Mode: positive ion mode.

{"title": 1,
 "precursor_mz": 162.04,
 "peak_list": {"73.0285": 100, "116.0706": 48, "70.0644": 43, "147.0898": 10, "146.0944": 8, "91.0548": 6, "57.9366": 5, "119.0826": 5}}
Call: Small ions: 73.0285 C3H5O2+. tR 12.7 min.

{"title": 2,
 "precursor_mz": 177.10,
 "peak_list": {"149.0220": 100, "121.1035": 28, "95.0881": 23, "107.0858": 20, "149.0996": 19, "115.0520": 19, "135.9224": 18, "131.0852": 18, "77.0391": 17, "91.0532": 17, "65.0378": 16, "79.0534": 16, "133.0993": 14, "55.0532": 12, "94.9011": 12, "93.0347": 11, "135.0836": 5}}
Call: Likely inorganic or metal-containing ion. A better scan would help confirm this. (p = 0.78). tR 12.8 min.

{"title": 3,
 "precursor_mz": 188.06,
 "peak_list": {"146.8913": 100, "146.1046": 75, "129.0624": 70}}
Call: Likely inorganic or metal-containing ion. A better scan would help confirm this. (p = 0.78). tR 12.7 min.

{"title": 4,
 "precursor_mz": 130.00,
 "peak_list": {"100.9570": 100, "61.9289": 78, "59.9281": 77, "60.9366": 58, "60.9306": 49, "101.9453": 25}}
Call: Likely inorganic or metal-containing ion. (p = 0.80). tR 12.7 min.

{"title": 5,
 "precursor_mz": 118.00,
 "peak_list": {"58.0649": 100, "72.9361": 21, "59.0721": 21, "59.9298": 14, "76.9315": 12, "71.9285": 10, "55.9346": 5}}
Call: Likely inorganic or metal-containing ion. A better scan would help confirm this. (p = 0.78). tR 12.7 min.

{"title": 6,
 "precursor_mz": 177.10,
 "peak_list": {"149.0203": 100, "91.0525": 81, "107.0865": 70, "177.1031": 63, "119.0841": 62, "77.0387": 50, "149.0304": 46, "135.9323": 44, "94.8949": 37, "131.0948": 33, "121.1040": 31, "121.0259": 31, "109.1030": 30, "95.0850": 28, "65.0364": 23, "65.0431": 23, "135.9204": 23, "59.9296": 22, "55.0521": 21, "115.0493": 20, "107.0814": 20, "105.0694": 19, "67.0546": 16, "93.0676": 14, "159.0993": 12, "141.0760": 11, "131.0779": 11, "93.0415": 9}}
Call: Likely inorganic or metal-containing ion. A better scan would help confirm this. (p = 0.78). tR 12.7 min.

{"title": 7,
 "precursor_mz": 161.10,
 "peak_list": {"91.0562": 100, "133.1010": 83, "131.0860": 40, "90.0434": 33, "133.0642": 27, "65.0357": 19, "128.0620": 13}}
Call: Unassigned. tR 12.8 min.

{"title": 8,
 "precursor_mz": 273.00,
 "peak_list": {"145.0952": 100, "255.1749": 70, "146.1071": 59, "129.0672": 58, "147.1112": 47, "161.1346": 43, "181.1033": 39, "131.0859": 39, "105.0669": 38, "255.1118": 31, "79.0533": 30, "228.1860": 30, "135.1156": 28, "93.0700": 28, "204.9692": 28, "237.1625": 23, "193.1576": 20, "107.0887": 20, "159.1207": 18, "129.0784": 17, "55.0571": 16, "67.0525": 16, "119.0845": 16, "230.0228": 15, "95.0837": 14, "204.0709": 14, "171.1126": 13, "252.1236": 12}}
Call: Unassigned. tR 12.7 min.

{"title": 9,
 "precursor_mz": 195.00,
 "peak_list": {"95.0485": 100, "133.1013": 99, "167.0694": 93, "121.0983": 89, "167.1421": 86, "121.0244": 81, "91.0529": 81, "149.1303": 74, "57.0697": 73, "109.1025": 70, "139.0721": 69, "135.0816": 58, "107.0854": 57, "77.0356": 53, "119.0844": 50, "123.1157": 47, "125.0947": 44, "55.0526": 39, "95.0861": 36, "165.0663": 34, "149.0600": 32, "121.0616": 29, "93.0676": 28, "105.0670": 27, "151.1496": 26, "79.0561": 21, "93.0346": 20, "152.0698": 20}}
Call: No annotation. tR 12.7 min.

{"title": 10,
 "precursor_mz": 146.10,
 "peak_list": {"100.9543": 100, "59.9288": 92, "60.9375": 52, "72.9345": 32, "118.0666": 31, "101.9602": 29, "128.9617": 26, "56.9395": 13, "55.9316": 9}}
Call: Likely inorganic or metal-containing ion. (p = 0.80). tR 12.8 min.

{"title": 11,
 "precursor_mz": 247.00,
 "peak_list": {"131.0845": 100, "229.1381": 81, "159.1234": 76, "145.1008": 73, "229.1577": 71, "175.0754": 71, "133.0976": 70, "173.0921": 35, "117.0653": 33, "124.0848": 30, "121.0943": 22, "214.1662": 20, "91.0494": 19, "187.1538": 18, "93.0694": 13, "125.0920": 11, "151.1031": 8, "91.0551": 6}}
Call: Unknown. tR 12.7 min.

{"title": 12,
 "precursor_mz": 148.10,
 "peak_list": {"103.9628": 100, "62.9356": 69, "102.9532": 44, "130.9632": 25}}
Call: Likely inorganic or metal-containing ion. A better scan would help confirm this. (p = 0.78). tR 12.7 min.

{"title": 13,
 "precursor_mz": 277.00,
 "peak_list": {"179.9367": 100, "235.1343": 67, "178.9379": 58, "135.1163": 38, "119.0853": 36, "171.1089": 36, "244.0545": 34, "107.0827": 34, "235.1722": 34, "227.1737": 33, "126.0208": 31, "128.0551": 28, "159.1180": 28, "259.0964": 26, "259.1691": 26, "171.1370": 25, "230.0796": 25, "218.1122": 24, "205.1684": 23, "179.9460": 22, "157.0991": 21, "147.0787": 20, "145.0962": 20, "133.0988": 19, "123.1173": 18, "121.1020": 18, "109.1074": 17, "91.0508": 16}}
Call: Unassigned. tR 12.7 min.

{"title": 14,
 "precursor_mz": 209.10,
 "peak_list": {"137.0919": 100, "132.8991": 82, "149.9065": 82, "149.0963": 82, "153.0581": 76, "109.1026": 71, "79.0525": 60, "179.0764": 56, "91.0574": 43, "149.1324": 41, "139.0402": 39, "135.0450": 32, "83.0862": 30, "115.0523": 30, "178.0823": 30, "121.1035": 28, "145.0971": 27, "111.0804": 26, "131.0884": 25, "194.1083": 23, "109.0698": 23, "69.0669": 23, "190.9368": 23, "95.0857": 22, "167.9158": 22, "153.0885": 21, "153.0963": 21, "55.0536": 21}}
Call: Likely inorganic or metal-containing ion. A better scan would help confirm this. (p = 0.78). tR 12.7 min.

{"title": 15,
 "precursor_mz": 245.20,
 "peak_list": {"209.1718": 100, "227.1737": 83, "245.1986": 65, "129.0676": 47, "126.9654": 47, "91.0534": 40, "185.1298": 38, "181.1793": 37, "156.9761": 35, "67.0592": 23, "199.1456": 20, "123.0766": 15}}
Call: Likely inorganic or metal-containing ion. A better scan would help confirm this. (p = 0.78). tR 12.7 min.

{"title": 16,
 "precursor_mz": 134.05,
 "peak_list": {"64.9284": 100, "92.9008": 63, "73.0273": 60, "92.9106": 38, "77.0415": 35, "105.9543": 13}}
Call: Likely inorganic or metal-containing ion. (p = 0.80). tR 12.7 min.

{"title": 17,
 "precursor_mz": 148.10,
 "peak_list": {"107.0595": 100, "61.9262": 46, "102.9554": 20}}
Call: Likely inorganic or metal-containing ion. A better scan would help confirm this. (p = 0.78). tR 12.7 min.

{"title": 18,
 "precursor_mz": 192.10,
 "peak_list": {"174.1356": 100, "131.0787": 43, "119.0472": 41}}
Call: Likely inorganic or metal-containing ion. A better scan would help confirm this. (p = 0.78). tR 12.7 min.

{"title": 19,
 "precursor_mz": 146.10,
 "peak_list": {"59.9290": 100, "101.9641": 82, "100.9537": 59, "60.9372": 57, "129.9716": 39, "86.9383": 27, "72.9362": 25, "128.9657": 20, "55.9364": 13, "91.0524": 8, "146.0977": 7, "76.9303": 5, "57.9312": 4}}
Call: Likely inorganic or metal-containing ion. (p = 0.80). tR 12.7 min.

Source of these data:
Source: Mus musculus
Mass spectrometer: ABI Sciex 5600 TripleTOF
Sample metadata: treatment: none (chow diet); material: serum; genotype: Ahr heterozygous (Ahr+/-)
Study: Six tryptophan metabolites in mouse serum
